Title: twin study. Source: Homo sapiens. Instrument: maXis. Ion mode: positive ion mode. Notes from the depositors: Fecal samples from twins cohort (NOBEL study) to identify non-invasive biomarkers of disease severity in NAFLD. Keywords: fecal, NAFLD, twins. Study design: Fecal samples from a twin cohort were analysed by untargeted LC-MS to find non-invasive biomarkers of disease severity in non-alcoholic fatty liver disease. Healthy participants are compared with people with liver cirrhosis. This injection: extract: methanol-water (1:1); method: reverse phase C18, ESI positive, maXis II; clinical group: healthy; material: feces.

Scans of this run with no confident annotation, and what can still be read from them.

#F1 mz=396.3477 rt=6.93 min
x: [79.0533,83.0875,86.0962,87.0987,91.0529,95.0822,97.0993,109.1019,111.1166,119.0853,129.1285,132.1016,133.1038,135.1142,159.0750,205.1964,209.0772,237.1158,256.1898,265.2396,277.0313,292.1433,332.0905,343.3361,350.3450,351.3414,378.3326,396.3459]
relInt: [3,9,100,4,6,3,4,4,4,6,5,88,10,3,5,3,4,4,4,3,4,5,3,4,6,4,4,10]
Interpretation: A weak lead: FA 18:1 amide of leucine, C24H45NO3, [M+H]+. This scan alone may not settle the call.
Peaks:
- 396.3459 C24H46NO3+ precursor
- 256.1898 C14H26NO3+
- 132.1016 C6H14NO2+
- 119.0853 C9H11+
- 111.1166 C8H15+
- 86.0962 C5H12N+

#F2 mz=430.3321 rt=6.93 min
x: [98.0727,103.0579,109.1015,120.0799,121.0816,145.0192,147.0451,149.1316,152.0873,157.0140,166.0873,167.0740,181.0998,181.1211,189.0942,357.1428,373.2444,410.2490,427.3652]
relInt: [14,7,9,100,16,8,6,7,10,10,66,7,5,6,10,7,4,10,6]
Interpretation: The ion is C27H44NO3+. This scan alone may not settle the call.
Peaks:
- 149.1316 C11H17+
- 120.0799 C8H10N+
- 109.1015 C8H13+

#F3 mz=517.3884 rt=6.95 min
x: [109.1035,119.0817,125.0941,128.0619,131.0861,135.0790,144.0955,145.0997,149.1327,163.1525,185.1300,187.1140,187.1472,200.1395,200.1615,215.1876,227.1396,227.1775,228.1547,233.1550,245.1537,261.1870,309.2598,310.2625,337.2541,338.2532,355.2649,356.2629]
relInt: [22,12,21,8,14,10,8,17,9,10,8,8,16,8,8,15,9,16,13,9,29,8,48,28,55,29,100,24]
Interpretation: The ion is C32H53O5+.

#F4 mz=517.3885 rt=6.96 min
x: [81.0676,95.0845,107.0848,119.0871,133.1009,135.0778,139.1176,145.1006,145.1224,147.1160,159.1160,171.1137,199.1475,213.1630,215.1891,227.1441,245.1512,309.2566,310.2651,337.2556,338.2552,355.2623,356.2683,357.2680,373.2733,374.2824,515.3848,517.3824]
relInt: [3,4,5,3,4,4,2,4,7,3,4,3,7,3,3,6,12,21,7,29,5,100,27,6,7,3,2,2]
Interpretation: Tentative composition C32H53O5+. Class: Steroids and steroid derivatives.
Peaks:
- 373.2733 C24H37O3+
- 355.2623 C24H35O2+
- 309.2566 C23H33+
- 199.1475 C15H19+
- 145.1224 C8H17O2+
- 145.1006 C11H13+
- 133.1009 C10H13+
- 107.0848 C8H11+

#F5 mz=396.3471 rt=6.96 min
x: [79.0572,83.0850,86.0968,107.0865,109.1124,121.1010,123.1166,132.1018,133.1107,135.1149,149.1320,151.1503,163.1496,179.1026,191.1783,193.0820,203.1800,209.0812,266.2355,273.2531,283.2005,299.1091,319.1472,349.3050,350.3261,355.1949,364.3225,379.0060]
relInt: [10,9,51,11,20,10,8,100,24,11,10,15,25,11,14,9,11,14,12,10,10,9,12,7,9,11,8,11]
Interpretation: Likely the lipid FA 18:1 amide of leucine (C24H45NO3, [M+H]+).
Peaks:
- 203.1800 C15H23+
- 149.1320 C11H17+
- 132.1018 C6H14NO2+
- 123.1166 C9H15+
- 121.1010 C9H13+
- 107.0865 C8H11+
- 86.0968 C5H12N+
- 83.0850 C6H11+

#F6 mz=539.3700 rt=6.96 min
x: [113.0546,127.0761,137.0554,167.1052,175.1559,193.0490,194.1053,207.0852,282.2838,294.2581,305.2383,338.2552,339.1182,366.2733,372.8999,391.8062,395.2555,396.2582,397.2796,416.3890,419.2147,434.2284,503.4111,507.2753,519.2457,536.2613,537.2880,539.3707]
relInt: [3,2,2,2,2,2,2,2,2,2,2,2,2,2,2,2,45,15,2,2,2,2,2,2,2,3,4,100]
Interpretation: Tentative composition C32H52NaO5+. Another ion of the same compound would help confirm this.
Peaks:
- 539.3707 C32H52NaO5+ precursor
- 395.2555 C24H36NaO3+
- 193.0490 C10H9O4+
- 127.0761 C7H11O2+

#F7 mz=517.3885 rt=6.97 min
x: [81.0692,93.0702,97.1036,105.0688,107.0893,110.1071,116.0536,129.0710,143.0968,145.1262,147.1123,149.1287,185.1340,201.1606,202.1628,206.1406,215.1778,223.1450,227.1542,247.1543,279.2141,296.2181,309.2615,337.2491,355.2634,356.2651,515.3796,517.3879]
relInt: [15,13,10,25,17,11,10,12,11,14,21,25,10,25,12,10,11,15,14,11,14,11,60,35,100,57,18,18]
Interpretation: Tentative composition C32H53O5+. Some main peaks are unassigned, so the spectrum may be mixed.

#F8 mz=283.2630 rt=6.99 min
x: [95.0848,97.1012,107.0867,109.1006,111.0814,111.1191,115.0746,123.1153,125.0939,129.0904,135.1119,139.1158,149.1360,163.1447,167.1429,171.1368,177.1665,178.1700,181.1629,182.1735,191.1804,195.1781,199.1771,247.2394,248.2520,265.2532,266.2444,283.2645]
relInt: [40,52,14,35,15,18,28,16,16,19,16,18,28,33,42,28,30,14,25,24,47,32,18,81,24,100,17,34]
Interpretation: The ion is C18H35O2+.
